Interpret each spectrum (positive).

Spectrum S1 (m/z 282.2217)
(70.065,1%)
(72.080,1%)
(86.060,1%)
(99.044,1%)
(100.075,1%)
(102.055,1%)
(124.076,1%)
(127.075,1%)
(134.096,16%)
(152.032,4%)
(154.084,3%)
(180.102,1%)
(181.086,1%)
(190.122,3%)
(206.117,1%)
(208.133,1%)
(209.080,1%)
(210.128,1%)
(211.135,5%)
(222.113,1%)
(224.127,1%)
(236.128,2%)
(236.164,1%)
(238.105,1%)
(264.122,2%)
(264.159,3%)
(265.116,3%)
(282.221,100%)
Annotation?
C20H28N+; most likely C20H27N as [M+H]+. No structure assigned. RT = 2.5 min.
Fragment ions: m/z 70.065 C4H8N+; m/z 72.080 C4H10N+; m/z 134.096 C9H12N+; m/z 210.128 C15H16N+ loss of C5H12; m/z 211.135 C15H17N+•; m/z 282.221 precursor

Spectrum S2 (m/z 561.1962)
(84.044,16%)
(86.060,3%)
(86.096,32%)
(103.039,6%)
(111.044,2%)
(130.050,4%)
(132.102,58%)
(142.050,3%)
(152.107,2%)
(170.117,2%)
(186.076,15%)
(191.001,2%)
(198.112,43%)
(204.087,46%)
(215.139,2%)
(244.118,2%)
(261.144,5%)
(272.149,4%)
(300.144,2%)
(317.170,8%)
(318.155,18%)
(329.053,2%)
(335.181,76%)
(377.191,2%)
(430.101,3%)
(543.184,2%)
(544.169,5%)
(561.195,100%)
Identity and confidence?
Ion formula probably C20H37N2O14S+. RT = 2.6 min.
Fragment ions: m/z 84.044 C4H6NO+; m/z 86.096 C5H12N+; m/z 103.039 C4H7O3+; m/z 130.050 C5H8NO3+; m/z 132.102 C6H14NO2+; m/z 186.076 C8H12NO4+; m/z 198.112 C10H16NO3+; m/z 204.087 C8H14NO5+; m/z 261.144 C11H21N2O5+; m/z 272.149 C13H22NO5+; m/z 317.170 C14H25N2O6+; m/z 318.155 C14H24NO7+; m/z 335.181 C14H27N2O7+; m/z 544.169 C20H34NO14S+ loss of NH3; m/z 561.195 precursor

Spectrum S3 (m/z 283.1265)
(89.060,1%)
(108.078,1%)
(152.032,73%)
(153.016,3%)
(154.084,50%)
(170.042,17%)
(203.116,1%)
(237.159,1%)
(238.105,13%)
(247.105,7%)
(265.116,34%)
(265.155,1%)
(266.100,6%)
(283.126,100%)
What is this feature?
[M+Na]+ of C11H20N2O5; a weak lead is gamma-Glutamylleucine, CC(C)CC(NC(=O)CCC(N)C(=O)O)C(=O)O or something close to it. Likely class: Carboxylic acids and derivatives. RT = 2.6 min.
Fragment ions: m/z 152.032 C5H7NNaO3+; m/z 154.084 C6H13NNaO2+; m/z 170.042 C5H9NNaO4+; m/z 238.105 C10H17NNaO4+ loss of CH3NO; m/z 265.116 C11H18N2NaO4+ loss of H2O; m/z 266.100 C11H17NNaO5+ loss of NH3; m/z 283.126 precursor
Candidates for C11H20N2O5 [M+Na]+, with the chance of each: gamma-Glutamylleucine, CC(C)CC(NC(=O)CCC(N)C(=O)O)C(=O)O 15%; gamma-Glu-Ile, CCC(C)C(NC(=O)CCC(N)C(=O)O)C(=O)O 5%; something else 80%

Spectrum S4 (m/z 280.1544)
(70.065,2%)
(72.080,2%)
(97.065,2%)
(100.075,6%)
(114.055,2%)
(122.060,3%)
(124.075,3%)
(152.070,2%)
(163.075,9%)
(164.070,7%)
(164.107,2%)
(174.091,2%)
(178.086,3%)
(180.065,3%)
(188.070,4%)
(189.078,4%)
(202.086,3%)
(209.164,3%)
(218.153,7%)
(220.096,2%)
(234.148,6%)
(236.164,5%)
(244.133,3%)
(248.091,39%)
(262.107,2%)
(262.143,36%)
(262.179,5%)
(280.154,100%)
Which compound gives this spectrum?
Ion formula C15H22NO4+; adduct and structure open. RT = 2.6 min.
Fragment ions: m/z 70.065 C4H8N+; m/z 72.080 C4H10N+; m/z 97.065 C6H9O+; m/z 100.075 C5H10NO+; m/z 114.055 C5H8NO2+; m/z 122.060 C7H8NO+; m/z 124.075 C7H10NO+; m/z 152.070 C8H10NO2+; m/z 163.075 C10H11O2+; m/z 164.070 C9H10NO2+; m/z 164.107 C10H14NO+; m/z 174.091 C11H12NO+; m/z 178.086 C10H12NO2+; m/z 180.065 C9H10NO3+; m/z 202.086 C12H12NO2+ loss of C3H10O2; m/z 218.153 C14H20NO+ loss of CH2O3; m/z 220.096 C12H14NO3+ loss of C3H8O; m/z 234.148 C14H20NO2+ loss of CH2O2; m/z 236.164 C14H22NO2+ loss of CO2; m/z 244.133 C15H18NO2+ loss of 2 H2O; m/z 262.143 C15H20NO3+ loss of H2O; m/z 280.154 precursor

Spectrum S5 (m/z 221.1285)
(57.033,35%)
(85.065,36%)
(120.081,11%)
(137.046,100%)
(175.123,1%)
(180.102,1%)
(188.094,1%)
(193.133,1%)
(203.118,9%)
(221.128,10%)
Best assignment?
Ion formula probably C12H17N2O2+. RT = 2.7 min

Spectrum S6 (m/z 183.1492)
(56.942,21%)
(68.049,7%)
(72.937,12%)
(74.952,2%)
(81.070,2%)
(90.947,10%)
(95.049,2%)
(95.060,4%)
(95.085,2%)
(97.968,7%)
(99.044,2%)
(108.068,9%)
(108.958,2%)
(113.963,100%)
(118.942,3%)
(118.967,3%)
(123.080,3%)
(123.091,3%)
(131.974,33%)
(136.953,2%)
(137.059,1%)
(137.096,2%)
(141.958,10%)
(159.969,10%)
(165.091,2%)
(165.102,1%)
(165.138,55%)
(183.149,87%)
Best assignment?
Ion formula probably C10H19N2O+. RT = 2.7 min

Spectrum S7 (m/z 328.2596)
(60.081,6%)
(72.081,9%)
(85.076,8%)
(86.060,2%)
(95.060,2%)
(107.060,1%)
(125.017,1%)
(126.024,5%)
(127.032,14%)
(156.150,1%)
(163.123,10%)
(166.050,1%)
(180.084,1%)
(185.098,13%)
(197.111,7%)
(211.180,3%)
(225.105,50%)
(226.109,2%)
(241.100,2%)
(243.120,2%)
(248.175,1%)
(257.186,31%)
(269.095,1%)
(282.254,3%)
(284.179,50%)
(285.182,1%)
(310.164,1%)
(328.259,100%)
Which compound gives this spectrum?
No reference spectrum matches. No formula scored well. By mass alone: 85.076 C4H9N2+, 72.081 C4H10N+, 60.081 C3H10N+. RT = 2.7 min

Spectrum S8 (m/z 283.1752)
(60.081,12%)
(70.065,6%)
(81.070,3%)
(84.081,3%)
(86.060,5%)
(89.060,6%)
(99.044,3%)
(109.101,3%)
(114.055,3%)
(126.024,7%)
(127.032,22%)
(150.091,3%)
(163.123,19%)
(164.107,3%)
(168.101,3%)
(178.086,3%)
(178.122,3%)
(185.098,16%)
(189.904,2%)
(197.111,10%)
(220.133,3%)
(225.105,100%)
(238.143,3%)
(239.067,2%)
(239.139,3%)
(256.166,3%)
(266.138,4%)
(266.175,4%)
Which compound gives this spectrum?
Ion formula C12H27O7+; adduct and structure open. A better scan would help confirm this. Some main peaks are unassigned, so the spectrum may be mixed. RT = 2.7 min

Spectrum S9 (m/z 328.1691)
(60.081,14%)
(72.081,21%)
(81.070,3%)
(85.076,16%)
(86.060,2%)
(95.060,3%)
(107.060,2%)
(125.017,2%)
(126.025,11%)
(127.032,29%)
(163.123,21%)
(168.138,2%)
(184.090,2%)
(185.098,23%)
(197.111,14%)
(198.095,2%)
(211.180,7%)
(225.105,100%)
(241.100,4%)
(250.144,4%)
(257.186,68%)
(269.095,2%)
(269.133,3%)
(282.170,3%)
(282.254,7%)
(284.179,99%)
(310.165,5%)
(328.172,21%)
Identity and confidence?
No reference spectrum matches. Ranked ion formulas (unconfirmed): C15H26N3O3S+ (89% of fragment height). Top candidate: [M+H]+ of C15H25N3O3S. Assuming C15H26N3O3S+: assigned ions: 284.179 C14H26N3OS+, 257.186 C13H25N2O3+, 250.144 C14H20NO3+, 241.100 C11H17N2O2S+, 225.105 C11H17N2OS+, 211.180 C12H23N2O+, 197.111 C10H17N2S+, 163.123 C10H15N2+, 127.032 C5H7N2S+, 85.076 C4H9N2+, 72.081 C4H10N+, 60.081 C3H10N+. Precursor loses CO2 to 284.179. RT = 2.7 min

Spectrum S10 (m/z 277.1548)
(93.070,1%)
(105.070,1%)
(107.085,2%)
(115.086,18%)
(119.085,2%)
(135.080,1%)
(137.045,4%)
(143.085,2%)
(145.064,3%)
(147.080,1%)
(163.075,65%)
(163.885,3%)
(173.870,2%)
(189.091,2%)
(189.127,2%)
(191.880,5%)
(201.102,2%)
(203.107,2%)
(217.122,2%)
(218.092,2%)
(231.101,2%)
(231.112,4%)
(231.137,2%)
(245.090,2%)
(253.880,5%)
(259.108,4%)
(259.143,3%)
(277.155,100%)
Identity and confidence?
Ion formula probably C15H21N2O3+. RT = 2.7 min.
Fragment ions: m/z 115.086 C5H11N2O+; m/z 145.064 C10H9O+; m/z 163.075 C10H11O2+; m/z 231.112 C13H15N2O2+ loss of C2H6O; m/z 277.155 precursor

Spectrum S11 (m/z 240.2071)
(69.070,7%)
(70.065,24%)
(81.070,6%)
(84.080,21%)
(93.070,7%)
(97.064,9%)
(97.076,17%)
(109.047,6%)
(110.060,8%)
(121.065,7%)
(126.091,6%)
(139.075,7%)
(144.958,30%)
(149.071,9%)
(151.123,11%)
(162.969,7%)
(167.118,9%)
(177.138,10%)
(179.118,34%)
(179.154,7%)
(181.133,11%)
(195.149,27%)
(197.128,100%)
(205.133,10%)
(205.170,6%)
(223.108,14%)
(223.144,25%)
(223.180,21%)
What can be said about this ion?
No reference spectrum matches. No formula scored well. Precursor loses NH3 to 223.180, C2H7N to 195.149, C3H9N to 181.133. By mass alone: 167.118 C9H15N2O+, 151.123 C9H15N2+, 126.091 C7H12NO+, 110.060 C6H8NO+, 97.076 C5H9N2+, 97.064 C6H9O+, 93.070 C7H9+, 84.080 C5H10N+, 81.070 C6H9+, 70.065 C4H8N+, 69.070 C5H9+. Commonly read as 84.080 (lysine or pipecolate immonium), 70.065 (proline immonium), though other structures fit. RT = 2.7 min

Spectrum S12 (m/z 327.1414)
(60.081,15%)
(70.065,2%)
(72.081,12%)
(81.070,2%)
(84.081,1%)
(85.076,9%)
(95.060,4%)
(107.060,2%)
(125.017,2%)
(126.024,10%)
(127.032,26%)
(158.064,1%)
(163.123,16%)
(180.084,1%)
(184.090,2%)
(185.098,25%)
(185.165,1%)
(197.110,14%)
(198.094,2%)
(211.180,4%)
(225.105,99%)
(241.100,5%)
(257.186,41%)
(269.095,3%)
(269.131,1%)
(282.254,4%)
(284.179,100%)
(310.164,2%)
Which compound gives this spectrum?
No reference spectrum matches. No formula scored well. By mass alone: 163.123 C10H15N2+, 85.076 C4H9N2+, 72.081 C4H10N+, 60.081 C3H10N+. RT = 2.8 min

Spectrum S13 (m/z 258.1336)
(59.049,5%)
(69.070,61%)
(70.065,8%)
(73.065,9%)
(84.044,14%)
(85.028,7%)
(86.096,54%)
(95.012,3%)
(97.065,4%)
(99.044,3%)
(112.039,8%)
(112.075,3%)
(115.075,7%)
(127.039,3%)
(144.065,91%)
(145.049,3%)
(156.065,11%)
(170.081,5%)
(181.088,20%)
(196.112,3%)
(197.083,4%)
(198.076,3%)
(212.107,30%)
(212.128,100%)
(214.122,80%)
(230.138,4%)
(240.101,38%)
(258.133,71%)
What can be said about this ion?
C12H20NO5+; most likely C12H19NO5 as [M+H]+. No structure assigned. Likely class: Carboxylic acids and derivatives. RT = 2.8 min.
Fragment ions: m/z 59.049 C3H7O+; m/z 69.070 C5H9+; m/z 70.065 C4H8N+; m/z 73.065 C4H9O+; m/z 84.044 C4H6NO+; m/z 85.028 C4H5O2+; m/z 86.096 C5H12N+; m/z 97.065 C6H9O+; m/z 112.039 C5H6NO2+; m/z 115.075 C6H11O2+; m/z 144.065 C6H10NO3+; m/z 156.065 C7H10NO3+; m/z 170.081 C8H12NO3+ loss of C4H8O2; m/z 212.128 C11H18NO3+ loss of CH2O2; m/z 230.138 C11H20NO4+ loss of CO; m/z 258.133 precursor
Candidates for C12H19NO5 [M+H]+, with the chance of each: CCC(C)C(C(=O)O)N1CC(C(=O)OC)CC1=O 11%; something else 89%

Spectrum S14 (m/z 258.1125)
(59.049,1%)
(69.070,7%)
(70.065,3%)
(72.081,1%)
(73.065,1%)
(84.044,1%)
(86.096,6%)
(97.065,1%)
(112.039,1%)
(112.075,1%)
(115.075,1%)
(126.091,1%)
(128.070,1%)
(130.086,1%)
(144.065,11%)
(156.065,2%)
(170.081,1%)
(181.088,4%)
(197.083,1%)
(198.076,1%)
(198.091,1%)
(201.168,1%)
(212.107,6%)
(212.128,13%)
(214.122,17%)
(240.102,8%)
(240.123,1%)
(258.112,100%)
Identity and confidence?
C15H16NO3+; most likely C15H15NO3 as [M+H]+. No structure assigned. RT = 2.8 min.
Fragment ions: m/z 59.049 C3H7O+; m/z 69.070 C5H9+; m/z 70.065 C4H8N+; m/z 72.081 C4H10N+; m/z 73.065 C4H9O+; m/z 84.044 C4H6NO+; m/z 97.065 C6H9O+; m/z 112.039 C5H6NO2+; m/z 112.075 C6H10NO+; m/z 115.075 C6H11O2+; m/z 126.091 C7H12NO+; m/z 144.065 C6H10NO3+; m/z 156.065 C7H10NO3+; m/z 170.081 C8H12NO3+ loss of C7H4; m/z 181.088 C13H11N+•; m/z 212.107 C14H14NO+ loss of CH2O2; m/z 214.122 C14H16NO+ loss of CO2; m/z 240.102 C15H14NO2+ loss of H2O; m/z 258.112 precursor

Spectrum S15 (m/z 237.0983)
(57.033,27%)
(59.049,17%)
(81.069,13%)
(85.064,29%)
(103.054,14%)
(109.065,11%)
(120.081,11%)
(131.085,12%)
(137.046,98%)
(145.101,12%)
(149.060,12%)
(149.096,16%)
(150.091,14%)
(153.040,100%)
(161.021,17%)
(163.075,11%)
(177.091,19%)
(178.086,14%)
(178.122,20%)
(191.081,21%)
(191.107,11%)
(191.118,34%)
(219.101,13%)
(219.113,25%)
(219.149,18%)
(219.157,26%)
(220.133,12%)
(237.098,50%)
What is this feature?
C10H13N4O3+; most likely C10H12N4O3 as [M+H]+. No structure assigned. RT = 2.8 min.
Fragment ions: m/z 57.033 C3H5O+; m/z 59.049 C3H7O+; m/z 81.069 C6H9+; m/z 85.064 C5H9O+; m/z 103.054 C8H7+; m/z 109.065 C7H9O+; m/z 120.081 C8H10N+; m/z 137.046 C5H5N4O+; m/z 150.091 C9H12NO+ loss of CHN3O2; m/z 153.040 C5H5N4O2+ loss of C5H8O; m/z 237.098 precursor

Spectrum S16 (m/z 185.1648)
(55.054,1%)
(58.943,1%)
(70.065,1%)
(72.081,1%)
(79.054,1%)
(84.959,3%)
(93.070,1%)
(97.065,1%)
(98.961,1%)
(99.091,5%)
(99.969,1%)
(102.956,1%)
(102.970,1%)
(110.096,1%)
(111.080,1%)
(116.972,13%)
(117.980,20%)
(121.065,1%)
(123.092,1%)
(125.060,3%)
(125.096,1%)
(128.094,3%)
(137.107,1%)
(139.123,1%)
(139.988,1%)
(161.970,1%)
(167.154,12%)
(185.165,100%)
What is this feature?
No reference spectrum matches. No formula scored well. Precursor loses H2O to 167.154. By mass alone: 167.154 C10H19N2+, 125.096 C8H13O+, 99.091 C5H11N2+, 97.065 C6H9O+. RT = 2.9 min

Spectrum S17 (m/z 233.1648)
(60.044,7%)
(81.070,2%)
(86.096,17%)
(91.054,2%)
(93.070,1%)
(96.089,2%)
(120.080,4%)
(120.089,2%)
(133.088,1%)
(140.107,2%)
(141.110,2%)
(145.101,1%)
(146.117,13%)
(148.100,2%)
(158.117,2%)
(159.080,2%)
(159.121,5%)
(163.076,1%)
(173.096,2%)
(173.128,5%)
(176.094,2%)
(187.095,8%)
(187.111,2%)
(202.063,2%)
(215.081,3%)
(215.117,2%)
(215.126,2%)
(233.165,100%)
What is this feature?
Ion formula probably C14H21N2O+. RT = 2.9 min

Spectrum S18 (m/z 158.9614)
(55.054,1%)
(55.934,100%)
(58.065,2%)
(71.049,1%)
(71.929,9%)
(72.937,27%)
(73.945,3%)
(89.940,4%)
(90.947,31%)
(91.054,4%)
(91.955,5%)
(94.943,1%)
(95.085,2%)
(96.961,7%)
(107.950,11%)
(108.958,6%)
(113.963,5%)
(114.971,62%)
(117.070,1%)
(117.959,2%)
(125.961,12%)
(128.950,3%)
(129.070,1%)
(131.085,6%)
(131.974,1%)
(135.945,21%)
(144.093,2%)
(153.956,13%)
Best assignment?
Likely inorganic or metal-containing ion. RT = 2.9 min

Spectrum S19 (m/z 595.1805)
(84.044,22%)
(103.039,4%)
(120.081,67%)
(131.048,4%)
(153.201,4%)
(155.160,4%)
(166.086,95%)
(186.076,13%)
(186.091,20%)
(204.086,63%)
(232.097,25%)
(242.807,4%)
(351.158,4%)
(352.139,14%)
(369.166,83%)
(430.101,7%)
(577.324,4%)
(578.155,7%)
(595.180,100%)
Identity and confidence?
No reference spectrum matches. Ranked ion formulas (unconfirmed): C23H35N2O14S+ (84% of fragment height). By mass alone: 166.086 C9H12NO2+, 120.081 C8H10N+, 84.044 C4H6NO+. Commonly read as 120.081 (phenylalanine immonium), 84.044 (glutamate or glutamine fragment), though other structures fit. RT = 2.9 min

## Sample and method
MS platform: Orbitrap Fusion Lumos
Study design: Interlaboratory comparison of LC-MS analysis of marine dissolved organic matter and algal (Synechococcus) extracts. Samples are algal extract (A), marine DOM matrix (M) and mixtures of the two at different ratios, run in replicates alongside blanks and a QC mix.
Method: positive mode, MS2, Orbitrap Fusion Lumos
Material: algal extract
Project: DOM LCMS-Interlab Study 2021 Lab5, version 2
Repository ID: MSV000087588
